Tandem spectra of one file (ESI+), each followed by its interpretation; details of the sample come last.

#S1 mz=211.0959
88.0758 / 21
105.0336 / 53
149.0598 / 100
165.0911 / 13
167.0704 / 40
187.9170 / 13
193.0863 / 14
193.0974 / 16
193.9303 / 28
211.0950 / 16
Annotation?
Precursor loses H2O to 193.0863, CH2O2 to 165.0911. Fragments with one fitting formula: 167.0704 C9H11O3+, 165.0911 C10H13O2+, 88.0758 C4H10NO+. No formula scored well. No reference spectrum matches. Retention 1.9 min.

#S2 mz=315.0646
72.0810 / 89 [C4H10N+]
87.0441 / 100 [C4H7O2+]
116.0708 / 27 [C5H10NO2+ loss of C7H5NO4S]
149.0599 / 27 [C9H9O2+ loss of C3H6N2O4S]
171.1492 / 70
173.1288 / 24
199.0867 / 45
199.1443 / 26
297.0536 / 26 [C12H13N2O5S+ loss of H2O]
315.0649 / 34 [precursor]
What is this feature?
Tentative composition C12H15N2O6S+. This scan alone may not settle the call. Confidence 0.72. Retention 1.9 min.

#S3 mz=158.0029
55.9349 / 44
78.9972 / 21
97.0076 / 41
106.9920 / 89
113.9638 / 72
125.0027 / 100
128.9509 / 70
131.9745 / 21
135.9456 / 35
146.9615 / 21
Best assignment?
Reads as iron adduct ion (FeC5H10O2+). Confidence 0.97. Retention 1.8 min.

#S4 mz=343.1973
70.0655 / 8 [C4H8N+]
81.0337 / 8 [C5H5O+]
86.0966 / 7 [C5H12N+]
89.0599 / 10 [C4H9O2+]
116.0709 / 9 [C5H10NO2+]
133.0861 / 8 [C6H13O3+]
181.0497 / 69 [C9H9O4+ loss of C6H18N4O]
182.0528 / 6
200.1402 / 6 [C9H18N3O2+ loss of C6H9NO3]
343.1976 / 100 [precursor]
Annotation?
Tentatively Asn-Leu-Pro, CC(C)CC(NC(=O)C(N)CC(N)=O)C(=O)N1CCCC1C(=O)O or a related isomer (C15H26N4O5, [M+H]+). Class: Carboxylic acids and derivatives. This scan alone may not settle the call. Confidence 0.52. Retention 1.9 min.
Candidates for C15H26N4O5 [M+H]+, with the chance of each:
- 0.22 Asn-Ile-Pro, CCC(C)C(NC(=O)C(N)CC(N)=O)C(=O)N1CCCC1C(=O)O
- 0.07 Asn-Leu-Pro, CC(C)CC(NC(=O)C(N)CC(N)=O)C(=O)N1CCCC1C(=O)O
- 0.71 not listed

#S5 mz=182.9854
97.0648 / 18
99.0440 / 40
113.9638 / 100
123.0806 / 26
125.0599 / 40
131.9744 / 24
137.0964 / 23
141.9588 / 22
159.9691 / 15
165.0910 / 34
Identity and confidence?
Reads as iron adduct ion (FeC5H7N2O2+). Confidence 0.93. Retention 1.8 min.

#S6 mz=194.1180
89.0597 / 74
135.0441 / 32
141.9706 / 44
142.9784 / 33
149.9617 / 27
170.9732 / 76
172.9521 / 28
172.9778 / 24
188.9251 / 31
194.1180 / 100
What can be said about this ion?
Tentative composition C11H16NO2+. This scan alone may not settle the call. Much of the strong signal is not assigned to this ion. Retention 1.9 min.

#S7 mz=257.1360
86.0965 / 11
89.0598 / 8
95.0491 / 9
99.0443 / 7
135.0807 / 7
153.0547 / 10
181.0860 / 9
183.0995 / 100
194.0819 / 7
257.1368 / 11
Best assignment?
Fragments with one fitting formula: 89.0598 C4H9O2+, 86.0965 C5H12N+. No formula scored well. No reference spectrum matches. Retention 1.8 min.

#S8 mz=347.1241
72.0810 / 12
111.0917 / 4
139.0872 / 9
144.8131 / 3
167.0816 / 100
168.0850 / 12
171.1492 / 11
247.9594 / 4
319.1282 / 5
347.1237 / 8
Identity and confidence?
Ranked ion formulas (unconfirmed): C17H19N2O6+ (score 0.75, explains 67%). Top candidate: [M+H]+ of C17H18N2O6. Assuming C17H19N2O6+: main product ions: 319.1282 C16H19N2O5+, 167.0816 C8H11N2O2+, 139.0872 C7H11N2O+, 72.0810 C4H10N+. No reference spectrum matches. Retention 1.9 min.
